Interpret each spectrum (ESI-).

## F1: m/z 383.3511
productMz: 383.351; rel_int: 1000; label: C24H47O3- precursor / productMz: 337.346; rel_int: 438; label: C23H45O- loss of CH2O2 / productMz: 246.884; rel_int: 86 / productMz: 219.260; rel_int: 53 / productMz: 191.928; rel_int: 44 / productMz: 154.200; rel_int: 54 / productMz: 118.079; rel_int: 45 / productMz: 84.008; rel_int: 63
Tentative composition C24H47O3-. A better scan would help confirm this. Confidence 0.88. tR 5.0 min. Energy setting: 35.

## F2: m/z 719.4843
productMz: 719.489; rel_int: 1000; label: C38H72O10P- precursor / productMz: 495.837; rel_int: 77 / productMz: 463.313; rel_int: 94; label: C24H48O6P- / productMz: 255.233; rel_int: 387; label: C16H31O2- / productMz: 253.218; rel_int: 539; label: C16H29O2-
Tentative composition C38H72O10P-. tR 5.1 min. Energy setting: 35.

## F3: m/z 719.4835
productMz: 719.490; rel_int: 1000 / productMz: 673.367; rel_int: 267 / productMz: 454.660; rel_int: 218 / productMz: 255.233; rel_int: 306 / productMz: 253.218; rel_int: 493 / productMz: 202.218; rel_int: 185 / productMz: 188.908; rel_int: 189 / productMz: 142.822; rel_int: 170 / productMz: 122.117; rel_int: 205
Tentative composition C38H72O10P-. tR 5.1 min. Energy setting: 35.

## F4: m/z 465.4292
productMz: 465.430; rel_int: 1000; label: C30H57O3- precursor / productMz: 374.788; rel_int: 83 / productMz: 227.201; rel_int: 388; label: C14H27O2- / productMz: 199.169; rel_int: 452; label: C12H23O2-
C30H57O3-; most likely C30H58O3 as [M-H]-. No structure assigned. A better scan would help confirm this. Confidence 0.81. tR 5.1 min. Energy setting: 35.
Chance of each structure for C30H58O3 [M-H]-: [(Z,12R)-12-hydroxyoctadec-9-enyl] dodecanoate, CCCCCCCCCCCC(=O)OCCCCCCCCC=CCC(O)CCCCCC: 0.10 | 16-hydroxyhexadecyl (Z)-tetradec-9-enoate, CCCCC=CCCCCCCCC(=O)OCCCCCCCCCCCCCCCCO: 0.03 | CCCCCCCCCCCCCCCC(O)C(C=O)C(=O)CCCCCCCCCCC (in silico): 0.03 | something else: 0.84

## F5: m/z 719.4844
productMz: 719.488; rel_int: 1000; label: C38H72O10P- precursor / productMz: 523.886; rel_int: 270 / productMz: 338.289; rel_int: 236 / productMz: 241.218; rel_int: 448; label: C15H29O2- / productMz: 170.042; rel_int: 263
Tentative composition C38H72O10P-. tR 4.9 min. Energy setting: 35.

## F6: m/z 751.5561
productMz: 705.550; rel_int: 1000; label: C40H73N4O6- loss of CH2O2 / productMz: 510.425; rel_int: 124 / productMz: 480.415; rel_int: 250 / productMz: 462.404; rel_int: 343; label: C28H52N3O2- / productMz: 411.258; rel_int: 47; label: C20H35N4O5- / productMz: 186.123; rel_int: 49; label: C8H16N3O2- / productMz: 116.071; rel_int: 47; label: C5H10NO2-
Tentative composition C41H75N4O8-. Confidence 0.55. tR 5.1 min. Energy setting: 35.

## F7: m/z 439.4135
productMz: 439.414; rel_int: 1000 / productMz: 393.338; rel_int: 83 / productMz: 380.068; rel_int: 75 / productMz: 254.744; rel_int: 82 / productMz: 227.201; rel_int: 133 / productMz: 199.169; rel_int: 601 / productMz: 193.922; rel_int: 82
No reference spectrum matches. Tentative formulas, best first: C28H55O3- (50% of fragment height). tR 5.0 min. Energy setting: 35.

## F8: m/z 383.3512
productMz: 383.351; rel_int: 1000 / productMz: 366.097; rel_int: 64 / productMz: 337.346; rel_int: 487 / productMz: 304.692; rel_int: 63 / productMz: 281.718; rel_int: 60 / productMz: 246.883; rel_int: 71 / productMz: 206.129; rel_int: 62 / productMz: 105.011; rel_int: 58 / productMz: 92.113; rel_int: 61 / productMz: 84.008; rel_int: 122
Tentative composition C24H47O3-. A better scan would help confirm this. tR 5.0 min. Energy setting: 35.

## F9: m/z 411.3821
productMz: 411.383; rel_int: 1000; label: C26H51O3- precursor / productMz: 365.377; rel_int: 398; label: C25H49O- loss of CH2O2 / productMz: 249.067; rel_int: 68 / productMz: 78.918; rel_int: 53 / productMz: 65.991; rel_int: 57
Tentative composition C26H51O3-. Likely class: Fatty Acyls. Confidence 0.88. tR 5.1 min. Energy setting: 35.

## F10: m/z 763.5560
productMz: 717.551; rel_int: 1000; label: C39H78N2O7P- loss of CH2O2 / productMz: 627.516; rel_int: 216 / productMz: 536.441; rel_int: 124; label: C29H63NO5P- / productMz: 506.429; rel_int: 274; label: C28H61NO4P- / productMz: 488.419; rel_int: 275; label: C28H59NO3P- / productMz: 397.242; rel_int: 93 / productMz: 186.123; rel_int: 69
Tentative composition C40H80N2O9P-. A better scan would help confirm this. Confidence 0.72. tR 5.0 min. Energy setting: 35.

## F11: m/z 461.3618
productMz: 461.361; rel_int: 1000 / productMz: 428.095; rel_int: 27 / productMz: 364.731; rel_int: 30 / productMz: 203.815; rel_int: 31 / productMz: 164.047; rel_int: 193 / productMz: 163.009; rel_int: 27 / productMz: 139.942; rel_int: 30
Tentative composition C29H49O4-. A better scan would help confirm this. Confidence 0.69. tR 4.9 min. Energy setting: 35.

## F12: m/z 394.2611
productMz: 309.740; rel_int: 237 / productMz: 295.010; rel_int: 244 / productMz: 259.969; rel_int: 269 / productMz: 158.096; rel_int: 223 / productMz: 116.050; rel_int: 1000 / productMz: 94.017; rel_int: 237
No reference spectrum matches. No confident formula. tR 4.9 min. Energy setting: 35.

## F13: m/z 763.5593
productMz: 752.842; rel_int: 113 / productMz: 717.555; rel_int: 1000; label: C39H78N2O7P- loss of CH2O2 / productMz: 703.536; rel_int: 273; label: C38H76N2O7P- loss of C2H4O2 / productMz: 659.375; rel_int: 93 / productMz: 627.518; rel_int: 679 / productMz: 533.971; rel_int: 92 / productMz: 492.416; rel_int: 92; label: C27H59NO4P- / productMz: 470.358; rel_int: 92; label: C23H53NO6P- / productMz: 273.776; rel_int: 84 / productMz: 168.042; rel_int: 118; label: C4H11NO4P-
Tentative composition C40H80N2O9P-. A better scan would help confirm this. Confidence 0.75. tR 4.8 min. Energy setting: 35.

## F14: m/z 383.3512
productMz: 383.351; rel_int: 1000; label: C24H47O3- precursor / productMz: 337.346; rel_int: 482; label: C23H45O- loss of CH2O2 / productMz: 254.996; rel_int: 43 / productMz: 246.884; rel_int: 47 / productMz: 216.761; rel_int: 44 / productMz: 159.145; rel_int: 39 / productMz: 98.012; rel_int: 39 / productMz: 92.041; rel_int: 40 / productMz: 84.009; rel_int: 55 / productMz: 81.067; rel_int: 41
The ion is C24H47O3-. A better scan would help confirm this. Confidence 0.97. tR 4.9 min. Energy setting: 35.

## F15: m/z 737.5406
productMz: 691.535; rel_int: 1000; label: C39H71N4O6- loss of CH2O2 / productMz: 677.504; rel_int: 55; label: C39H69N2O7- loss of CH4N2O / productMz: 555.059; rel_int: 53 / productMz: 480.415; rel_int: 294 / productMz: 462.405; rel_int: 192; label: C28H52N3O2- / productMz: 356.839; rel_int: 51 / productMz: 355.956; rel_int: 61 / productMz: 324.166; rel_int: 51; label: C13H26NO8- / productMz: 186.124; rel_int: 56; label: C8H16N3O2- / productMz: 116.071; rel_int: 59; label: C5H10NO2-
Tentative composition C40H73N4O8-. Confidence 0.81. tR 5.0 min. Energy setting: 35.

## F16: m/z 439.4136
productMz: 439.414; rel_int: 1000; label: C28H55O3- precursor / productMz: 355.655; rel_int: 50 / productMz: 317.089; rel_int: 45 / productMz: 255.231; rel_int: 52; label: C16H31O2- loss of C12H24O / productMz: 227.200; rel_int: 878; label: C14H27O2- / productMz: 199.169; rel_int: 391; label: C12H23O2- / productMz: 97.099; rel_int: 43
Tentative composition C28H55O3-. Confidence 0.66. tR 4.9 min. Energy setting: 35.

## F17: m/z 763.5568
productMz: 717.553; rel_int: 1000; label: C39H78N2O7P- loss of CH2O2 / productMz: 673.038; rel_int: 46 / productMz: 627.518; rel_int: 321 / productMz: 536.441; rel_int: 72; label: C29H63NO5P- / productMz: 506.430; rel_int: 238; label: C28H61NO4P- / productMz: 488.421; rel_int: 246; label: C28H59NO3P- / productMz: 397.243; rel_int: 66 / productMz: 375.692; rel_int: 45 / productMz: 326.206; rel_int: 45; label: C14H33NO5P- / productMz: 168.113; rel_int: 66
Tentative composition C40H80N2O9P-. A better scan would help confirm this. Confidence 0.72. tR 5.1 min. Energy setting: 35.

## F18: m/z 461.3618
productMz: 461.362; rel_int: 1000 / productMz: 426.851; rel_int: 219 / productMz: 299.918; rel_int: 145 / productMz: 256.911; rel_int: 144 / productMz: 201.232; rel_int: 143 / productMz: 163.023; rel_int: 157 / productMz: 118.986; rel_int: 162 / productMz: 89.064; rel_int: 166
The ion is C29H49O4-. A better scan would help confirm this. Some main peaks are unassigned, so the spectrum may be mixed. tR 5.0 min. Energy setting: 35.

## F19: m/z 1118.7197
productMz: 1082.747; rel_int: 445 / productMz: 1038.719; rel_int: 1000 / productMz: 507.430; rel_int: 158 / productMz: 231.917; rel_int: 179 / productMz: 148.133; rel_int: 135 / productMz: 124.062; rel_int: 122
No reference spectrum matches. No confident formula. Precursor loses HCl to 1082.747. tR 5.0 min. Energy setting: 35.

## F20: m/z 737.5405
productMz: 691.535; rel_int: 1000; label: C39H71N4O6- loss of CH2O2 / productMz: 677.511; rel_int: 49; label: C39H69N2O7- loss of CH4N2O / productMz: 649.696; rel_int: 51 / productMz: 510.425; rel_int: 172 / productMz: 480.415; rel_int: 250 / productMz: 462.405; rel_int: 259; label: C28H52N3O2- / productMz: 292.912; rel_int: 41 / productMz: 186.124; rel_int: 47; label: C8H16N3O2- / productMz: 116.071; rel_int: 77; label: C5H10NO2-
Tentative composition C40H73N4O8-. Confidence 0.81. tR 4.9 min. Energy setting: 35.

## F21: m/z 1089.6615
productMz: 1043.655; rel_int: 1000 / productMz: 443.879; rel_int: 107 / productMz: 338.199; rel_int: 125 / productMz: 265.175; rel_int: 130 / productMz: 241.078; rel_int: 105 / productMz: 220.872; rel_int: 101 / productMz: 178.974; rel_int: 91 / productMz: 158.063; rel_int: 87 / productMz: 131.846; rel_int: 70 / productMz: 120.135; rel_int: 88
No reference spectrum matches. No confident formula. Precursor loses CH2O2 to 1043.655. tR 5.0 min. Energy setting: 35.

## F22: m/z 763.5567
productMz: 717.551; rel_int: 1000; label: C39H78N2O7P- loss of CH2O2 / productMz: 627.518; rel_int: 105 / productMz: 536.441; rel_int: 102; label: C29H63NO5P- / productMz: 506.430; rel_int: 270; label: C28H61NO4P- / productMz: 488.420; rel_int: 276; label: C28H59NO3P- / productMz: 397.243; rel_int: 62 / productMz: 116.071; rel_int: 42; label: C5H10NO2-
Tentative composition C40H80N2O9P-. A better scan would help confirm this. Confidence 0.76. tR 4.9 min. Energy setting: 35.

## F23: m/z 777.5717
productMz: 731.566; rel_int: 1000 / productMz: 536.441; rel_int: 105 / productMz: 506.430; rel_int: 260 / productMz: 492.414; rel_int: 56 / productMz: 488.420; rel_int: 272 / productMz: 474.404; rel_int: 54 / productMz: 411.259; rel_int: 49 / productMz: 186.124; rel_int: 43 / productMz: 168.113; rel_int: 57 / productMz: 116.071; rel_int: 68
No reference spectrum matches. No confident formula. Precursor loses CH2O2 to 731.566. tR 5.1 min. Energy setting: 35.

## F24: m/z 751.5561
productMz: 705.550; rel_int: 1000; label: C40H73N4O6- loss of CH2O2 / productMz: 608.623; rel_int: 66 / productMz: 496.410; rel_int: 233 / productMz: 466.399; rel_int: 310 / productMz: 458.167; rel_int: 63 / productMz: 448.389; rel_int: 284; label: C27H50N3O2- / productMz: 392.136; rel_int: 54 / productMz: 190.945; rel_int: 58 / productMz: 168.113; rel_int: 71; label: C8H14N3O- / productMz: 130.087; rel_int: 88; label: C6H12NO2-
Tentative composition C41H75N4O8-. Confidence 0.51. tR 4.8 min. Energy setting: 35.

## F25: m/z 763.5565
productMz: 717.551; rel_int: 1000; label: C39H78N2O7P- loss of CH2O2 / productMz: 627.517; rel_int: 176 / productMz: 536.441; rel_int: 121; label: C29H63NO5P- / productMz: 506.430; rel_int: 287; label: C28H61NO4P- / productMz: 488.420; rel_int: 305; label: C28H59NO3P- / productMz: 405.347; rel_int: 42 / productMz: 397.244; rel_int: 71 / productMz: 186.124; rel_int: 44 / productMz: 168.113; rel_int: 63 / productMz: 116.071; rel_int: 43; label: C5H10NO2-
The ion is C40H80N2O9P-. A better scan would help confirm this. Confidence 0.93. tR 5.0 min. Energy setting: 35.

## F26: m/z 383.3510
productMz: 383.351; rel_int: 1000; label: C24H47O3- precursor / productMz: 346.224; rel_int: 38 / productMz: 343.651; rel_int: 40 / productMz: 337.346; rel_int: 468; label: C23H45O- loss of CH2O2 / productMz: 333.778; rel_int: 47 / productMz: 288.064; rel_int: 36 / productMz: 110.988; rel_int: 41 / productMz: 97.109; rel_int: 37 / productMz: 84.008; rel_int: 76
Tentative composition C24H47O3-. Confidence 0.65. tR 4.8 min. Energy setting: 35.

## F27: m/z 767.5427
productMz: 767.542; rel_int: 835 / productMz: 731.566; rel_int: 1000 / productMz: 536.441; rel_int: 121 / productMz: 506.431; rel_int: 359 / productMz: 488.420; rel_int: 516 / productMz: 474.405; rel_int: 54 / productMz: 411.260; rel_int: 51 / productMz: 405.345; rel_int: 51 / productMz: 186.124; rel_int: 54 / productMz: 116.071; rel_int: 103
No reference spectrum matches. No confident formula. Precursor loses HCl to 731.566. tR 5.1 min. Energy setting: 35.

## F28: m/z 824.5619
productMz: 824.563; rel_int: 1000; label: C42H83NO12P- precursor / productMz: 471.454; rel_int: 33; label: C33H59O- / productMz: 404.285; rel_int: 36 / productMz: 360.838; rel_int: 27 / productMz: 270.852; rel_int: 32 / productMz: 267.174; rel_int: 32 / productMz: 259.021; rel_int: 173; label: C6H12O9P- / productMz: 241.010; rel_int: 150; label: C6H10O8P- / productMz: 150.121; rel_int: 26 / productMz: 149.161; rel_int: 23
Probably PI-Cer 36:0;O3, C42H84NO12P, as [M-H]-. Confidence 0.79. tR 5.0 min. Energy setting: 35.

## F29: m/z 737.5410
productMz: 691.535; rel_int: 1000; label: C37H76N2O7P- loss of CH2O2 / productMz: 462.405; rel_int: 320; label: C26H57NO3P- / productMz: 450.814; rel_int: 161 / productMz: 320.244; rel_int: 153; label: C16H34NO5- / productMz: 310.309; rel_int: 189; label: C20H40NO- / productMz: 300.985; rel_int: 146 / productMz: 108.945; rel_int: 109 / productMz: 106.146; rel_int: 80
Tentative composition C38H78N2O9P-. Confidence 0.53. tR 5.0 min. Energy setting: 35.

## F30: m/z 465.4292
productMz: 465.430; rel_int: 1000; label: C30H57O3- precursor / productMz: 292.685; rel_int: 60 / productMz: 227.201; rel_int: 514; label: C14H27O2- / productMz: 199.169; rel_int: 466; label: C12H23O2- / productMz: 197.171; rel_int: 55 / productMz: 144.817; rel_int: 57 / productMz: 122.147; rel_int: 60 / productMz: 122.142; rel_int: 59 / productMz: 110.892; rel_int: 53 / productMz: 80.883; rel_int: 59
C30H57O3-; most likely C30H58O3 as [M-H]-. No structure assigned. A better scan would help confirm this. Confidence 0.81. tR 5.0 min. Energy setting: 35.
Chance of each structure for C30H58O3 [M-H]-: [(Z,12R)-12-hydroxyoctadec-9-enyl] dodecanoate, CCCCCCCCCCCC(=O)OCCCCCCCCC=CCC(O)CCCCCC: 0.10 | 16-hydroxyhexadecyl (Z)-tetradec-9-enoate, CCCCC=CCCCCCCCC(=O)OCCCCCCCCCCCCCCCCO: 0.03 | CCCCCCCCCCCCCCCC(O)C(C=O)C(=O)CCCCCCCCCCC (in silico): 0.03 | something else: 0.84

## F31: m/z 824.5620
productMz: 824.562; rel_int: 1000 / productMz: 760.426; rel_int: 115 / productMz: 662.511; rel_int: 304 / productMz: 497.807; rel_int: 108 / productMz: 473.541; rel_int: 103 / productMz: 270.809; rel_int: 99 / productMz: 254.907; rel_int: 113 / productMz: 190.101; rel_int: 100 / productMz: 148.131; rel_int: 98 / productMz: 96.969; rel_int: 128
Tentative composition C42H83NO12P-. A better scan would help confirm this. tR 4.8 min. Energy setting: 35.

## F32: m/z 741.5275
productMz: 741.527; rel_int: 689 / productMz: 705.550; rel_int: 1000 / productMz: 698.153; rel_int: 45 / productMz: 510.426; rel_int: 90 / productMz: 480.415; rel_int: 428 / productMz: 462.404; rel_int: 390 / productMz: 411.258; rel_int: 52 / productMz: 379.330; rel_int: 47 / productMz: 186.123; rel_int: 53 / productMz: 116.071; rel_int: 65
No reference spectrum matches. No confident formula. Precursor loses HCl to 705.550. tR 5.1 min. Energy setting: 35.

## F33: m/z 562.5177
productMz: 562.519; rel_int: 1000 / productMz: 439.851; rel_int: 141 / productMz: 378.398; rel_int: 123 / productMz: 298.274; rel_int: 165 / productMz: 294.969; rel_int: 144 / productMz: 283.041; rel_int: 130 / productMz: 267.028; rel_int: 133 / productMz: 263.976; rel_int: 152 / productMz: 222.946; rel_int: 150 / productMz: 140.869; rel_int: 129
Tentative composition C36H68NO3-. A better scan would help confirm this. tR 4.8 min. Energy setting: 35.

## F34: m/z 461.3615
productMz: 461.362; rel_int: 1000; label: C29H49O4- precursor / productMz: 332.958; rel_int: 19 / productMz: 290.264; rel_int: 22 / productMz: 236.754; rel_int: 18 / productMz: 205.203; rel_int: 21 / productMz: 193.086; rel_int: 22; label: C11H13O3- / productMz: 178.063; rel_int: 28 / productMz: 164.047; rel_int: 177 / productMz: 125.137; rel_int: 21 / productMz: 121.146; rel_int: 19
Tentative composition C29H49O4-. A better scan would help confirm this. Confidence 0.69. tR 4.8 min. Energy setting: 35.

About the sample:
Sample origin: Homo sapiens
Acquired on: Obitrap ID-X Tribrid
Time: 219 days post-mortem
Material: tibial bone
Method: HILIC, negative ESI, metabolomics
Clinical group: deceased body donor
Decomposition stage: Skeletonised
Title: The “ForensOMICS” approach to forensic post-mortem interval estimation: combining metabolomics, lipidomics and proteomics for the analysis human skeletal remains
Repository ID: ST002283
